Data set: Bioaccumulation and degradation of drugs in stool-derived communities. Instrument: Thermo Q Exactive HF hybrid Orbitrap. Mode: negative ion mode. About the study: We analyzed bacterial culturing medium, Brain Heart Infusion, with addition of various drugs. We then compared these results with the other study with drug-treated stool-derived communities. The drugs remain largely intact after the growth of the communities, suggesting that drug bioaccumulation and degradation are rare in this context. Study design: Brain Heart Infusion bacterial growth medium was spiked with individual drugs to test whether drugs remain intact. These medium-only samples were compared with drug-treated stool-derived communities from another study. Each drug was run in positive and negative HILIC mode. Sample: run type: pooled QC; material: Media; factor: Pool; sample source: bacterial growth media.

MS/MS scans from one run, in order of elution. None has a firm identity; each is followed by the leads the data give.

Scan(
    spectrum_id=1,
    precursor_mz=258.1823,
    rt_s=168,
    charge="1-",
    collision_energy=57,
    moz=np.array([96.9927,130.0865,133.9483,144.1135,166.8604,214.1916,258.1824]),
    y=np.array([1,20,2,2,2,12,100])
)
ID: [M-H]- of C12H25N3O3; probably H-Lys-Leu-OH, CC(C)CC(NC(=O)C(N)CCCCN)C(=O)O or a near isomer. Class: Carboxylic acids and derivatives. Estimated probability 0.71.
Fragment ions: m/z 96.9927 C4HO3- (C8H23N3 lost) | m/z 130.0865 C6H12NO2- (C6H12N2O lost) | m/z 144.1135 C6H14N3O- (C6H10O2 lost) | m/z 214.1916 C11H24N3O- (CO2 lost) | m/z 258.1824 C12H24N3O3- (precursor)
Ranked candidates for C12H25N3O3 [M-H]-: H-Lys-Leu-OH, CC(C)CC(NC(=O)C(N)CCCCN)C(=O)O, p=38% | Lysyl-Isoleucine, CCC(C)C(NC(=O)C(N)CCCCN)C(=O)O, p=14% | none of these, p=48%

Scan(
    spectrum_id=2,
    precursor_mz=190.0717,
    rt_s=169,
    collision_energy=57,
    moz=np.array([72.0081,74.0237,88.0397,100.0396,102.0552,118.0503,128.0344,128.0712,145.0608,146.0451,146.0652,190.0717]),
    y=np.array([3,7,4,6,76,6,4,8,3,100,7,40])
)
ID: Tentatively N-lactoylthreonine, CC(O)C(=O)NC(C(=O)O)C(C)O (C7H13NO5, [M-H]-). Class: Carboxylic acids and derivatives. Estimated probability 0.65.
Fragment ions: m/z 74.0237 C2H4NO2- (C5H8O3 lost) | m/z 88.0397 C3H6NO2- (C4H6O3 lost) | m/z 100.0396 C4H6NO2- (C3H6O3 lost) | m/z 102.0552 C4H8NO2- (C3H4O3 lost) | m/z 118.0503 C4H8NO3- (C3H4O2 lost) | m/z 128.0712 C6H10NO2- (CH2O3 lost) | m/z 146.0451 C5H8NO4- (C2H4O lost) | m/z 190.0717 C7H12NO5- (precursor)
Ranked candidates for C7H13NO5 [M-H]-: N-lactoylthreonine, CC(O)C(=O)NC(C(=O)O)C(C)O, p=65% | none of these, p=35%

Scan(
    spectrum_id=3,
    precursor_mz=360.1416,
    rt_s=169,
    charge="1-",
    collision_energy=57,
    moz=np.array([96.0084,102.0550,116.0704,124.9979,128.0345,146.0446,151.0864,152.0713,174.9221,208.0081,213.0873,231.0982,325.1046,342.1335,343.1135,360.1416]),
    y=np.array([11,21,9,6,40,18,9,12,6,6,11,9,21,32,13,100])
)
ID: [M-H]- of C14H23N3O8; a weak lead is Asp-Val-Glu, CC(C)C(NC(=O)C(N)CC(=O)O)C(=O)NC(CCC(=O)O)C(=O)O or something close to it. Estimated probability 0.70.
Fragment ions: m/z 96.0084 C4H2NO2- | m/z 102.0550 C4H8NO2- | m/z 116.0704 C5H10NO2- | m/z 124.9979 C4HN2O3- | m/z 128.0345 C5H6NO3- | m/z 146.0446 C5H8NO4- | m/z 151.0864 C8H11N2O- | m/z 152.0713 C8H10NO2- | m/z 208.0081 C5H6NO8- (C9H16N2 lost) | m/z 213.0873 C9H13N2O4- (C5H9NO4 lost) | m/z 231.0982 C9H15N2O5- (C5H7NO3 lost) | m/z 325.1046 C14H17N2O7- (H2O + NH3 lost) | m/z 343.1135 C14H19N2O8- (NH3 lost) | m/z 360.1416 C14H22N3O8- (precursor)
Ranked candidates for C14H23N3O8 [M-H]-: Asp-Val-Glu, CC(C)C(NC(=O)C(N)CC(=O)O)C(=O)NC(CCC(=O)O)C(=O)O, p=70% | none of these, p=30%

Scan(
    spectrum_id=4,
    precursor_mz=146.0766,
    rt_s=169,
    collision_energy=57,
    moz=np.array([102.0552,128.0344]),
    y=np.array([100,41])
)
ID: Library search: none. No confident formula. The spectrum may be mixed.

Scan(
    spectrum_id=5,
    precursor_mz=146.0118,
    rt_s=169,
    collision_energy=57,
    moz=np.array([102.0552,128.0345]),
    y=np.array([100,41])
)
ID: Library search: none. No confident formula. The spectrum may be mixed.

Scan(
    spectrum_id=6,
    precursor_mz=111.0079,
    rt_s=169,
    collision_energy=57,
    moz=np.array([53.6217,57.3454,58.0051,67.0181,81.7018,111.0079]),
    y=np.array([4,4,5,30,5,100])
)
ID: Ion C5H3O3-, likely [M-H]- of C5H4O3; structure open. This scan alone may not settle the call. Estimated probability 0.84.
Fragment ions: m/z 67.0181 C4H3O- (CO2 lost) | m/z 111.0079 C5H3O3- (precursor)
Ranked candidates for C5H4O3 [M-H]-: 3-Furoic acid, O=C(O)c1ccoc1, p=32% | 2-Furoic acid, O=C(O)c1ccco1, p=6% | 4-hydroxy-5-methylidenefuran-2-one, C=C1OC(=O)C=C1O, p=4% | none of these, p=58%

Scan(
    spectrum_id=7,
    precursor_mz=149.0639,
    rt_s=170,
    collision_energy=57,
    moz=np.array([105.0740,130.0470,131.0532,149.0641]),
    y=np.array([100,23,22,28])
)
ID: Ion formula probably C6H13O2S-. This scan alone may not settle the call. Estimated probability 0.75.
Fragment ions: m/z 105.0740 C5H13S- (CO2 lost) | m/z 131.0532 C6H11OS- (H2O lost) | m/z 149.0641 C6H13O2S- (precursor)

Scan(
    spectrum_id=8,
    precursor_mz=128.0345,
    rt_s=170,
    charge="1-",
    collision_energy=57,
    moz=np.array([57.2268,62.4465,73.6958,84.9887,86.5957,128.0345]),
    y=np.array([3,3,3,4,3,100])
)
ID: The ion is C5H6NO3-. This ion alone may not settle the call.

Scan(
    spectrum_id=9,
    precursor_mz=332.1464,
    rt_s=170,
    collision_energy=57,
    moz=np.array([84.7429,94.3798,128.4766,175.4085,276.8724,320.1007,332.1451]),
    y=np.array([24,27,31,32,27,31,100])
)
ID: The ion is C13H22N3O7-. This scan alone may not settle the call. Some main peaks are unassigned, so the spectrum may be mixed.

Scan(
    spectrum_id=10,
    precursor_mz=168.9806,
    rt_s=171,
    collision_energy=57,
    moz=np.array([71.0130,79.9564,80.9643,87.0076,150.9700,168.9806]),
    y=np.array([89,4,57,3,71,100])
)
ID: [M-H]- of C3H6O6S, probably 3-sulfolactic acid, O=C(O)C(O)CS(=O)(=O)O. Estimated probability 0.77.
Fragment ions: m/z 71.0130 C3H3O2- (H2O4S lost) | m/z 80.9643 HO3S- (C3H4O3 lost) | m/z 150.9700 C3H3O5S- (H2O lost) | m/z 168.9806 C3H5O6S- (precursor)
Ranked candidates for C3H6O6S [M-H]-: 3-sulfolactic acid, O=C(O)C(O)CS(=O)(=O)O, p=77% | none of these, p=23%

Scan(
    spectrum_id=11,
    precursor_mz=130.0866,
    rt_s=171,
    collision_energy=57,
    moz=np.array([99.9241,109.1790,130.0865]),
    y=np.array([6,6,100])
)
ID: Ion formula probably C6H12NO2-. This scan alone may not settle the call.

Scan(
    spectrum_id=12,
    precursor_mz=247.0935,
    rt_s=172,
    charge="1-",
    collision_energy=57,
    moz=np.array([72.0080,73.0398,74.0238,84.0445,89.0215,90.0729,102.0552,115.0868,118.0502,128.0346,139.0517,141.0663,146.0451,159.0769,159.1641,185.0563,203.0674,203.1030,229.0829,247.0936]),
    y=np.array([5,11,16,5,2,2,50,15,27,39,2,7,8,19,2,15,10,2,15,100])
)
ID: [M-H]- of C9H16N2O6; a weak lead is Thr-Glu, CC(O)C(N)C(=O)NC(CCC(=O)O)C(=O)O or something close to it. Class: Carboxylic acids and derivatives. Estimated probability 0.66.
Fragment ions: m/z 72.0080 C2H2NO2- (C7H13NO4 lost) | m/z 73.0398 C2H5N2O- (C7H10O5 lost) | m/z 74.0238 C2H4NO2- (C7H11NO4 lost) | m/z 84.0445 C4H6NO- (C5H9NO5 lost) | m/z 102.0552 C4H8NO2- (C5H7NO4 lost) | m/z 115.0868 C5H11N2O- (C4H4O5 lost) | m/z 118.0502 C4H8NO3- (C5H7NO3 lost) | m/z 128.0346 C5H6NO3- (C4H9NO3 lost) | m/z 139.0517 C6H7N2O2- (C3H8O4 lost) | m/z 141.0663 C6H9N2O2- (C3H6O4 lost) | m/z 146.0451 C5H8NO4- (C4H7NO2 lost) | m/z 159.0769 C6H11N2O3- (C3H4O3 lost) | m/z 185.0563 C7H9N2O4- (C2H6O2 lost) | m/z 203.0674 C7H11N2O5- (C2H4O lost) | m/z 229.0829 C9H13N2O5- (H2O lost) | m/z 247.0936 C9H15N2O6- (precursor)
Ranked candidates for C9H16N2O6 [M-H]-: Thr-Glu, CC(O)C(N)C(=O)NC(CCC(=O)O)C(=O)O, p=66% | none of these, p=34%

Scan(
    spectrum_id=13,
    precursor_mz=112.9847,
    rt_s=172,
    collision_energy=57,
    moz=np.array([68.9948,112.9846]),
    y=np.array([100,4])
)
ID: Ion C2F3O2-, likely [M-H]- of C2HF3O2; structure open. This scan alone may not settle the call. Estimated probability 0.90.
Fragment ions: m/z 68.9948 CF3- (CO2 lost) | m/z 112.9846 C2F3O2- (precursor)
Ranked candidates for C2HF3O2 [M-H]-: Trifluoroacetic acid, O=C(O)C(F)(F)F, p=43% | 2,2-difluoro-2-hydroxyacetyl fluoride, O=C(F)C(O)(F)F, p=4% | none of these, p=53%

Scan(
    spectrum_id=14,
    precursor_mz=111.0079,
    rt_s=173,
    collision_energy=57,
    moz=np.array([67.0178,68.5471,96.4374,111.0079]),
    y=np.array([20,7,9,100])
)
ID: Ion C5H3O3-, likely [M-H]- of C5H4O3; structure open. This scan alone may not settle the call. Estimated probability 0.91.
Fragment ions: m/z 67.0178 C4H3O- (CO2 lost) | m/z 111.0079 C5H3O3- (precursor)
Ranked candidates for C5H4O3 [M-H]-: 3-Furoic acid, O=C(O)c1ccoc1, p=37% | none of these, p=63%

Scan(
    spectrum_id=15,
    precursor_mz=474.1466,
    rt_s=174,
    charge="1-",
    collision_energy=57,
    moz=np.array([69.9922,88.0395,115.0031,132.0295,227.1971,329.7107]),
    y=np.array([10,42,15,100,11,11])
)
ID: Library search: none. No confident formula.

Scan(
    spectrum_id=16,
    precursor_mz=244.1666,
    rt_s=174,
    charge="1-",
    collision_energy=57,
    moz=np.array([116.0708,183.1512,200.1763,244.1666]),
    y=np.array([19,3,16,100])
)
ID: [M-H]- of C11H23N3O3; a weak lead is Lysylvaline, CC(C)C(NC(=O)C(N)CCCCN)C(=O)O or something close to it. Class: Carboxylic acids and derivatives. Estimated probability 0.60.
Fragment ions: m/z 116.0708 C5H10NO2- (C6H12N2O lost) | m/z 200.1763 C10H22N3O- (CO2 lost) | m/z 244.1666 C11H22N3O3- (precursor)
Ranked candidates for C11H23N3O3 [M-H]-: Lysylvaline, CC(C)C(NC(=O)C(N)CCCCN)C(=O)O, p=60% | none of these, p=40%
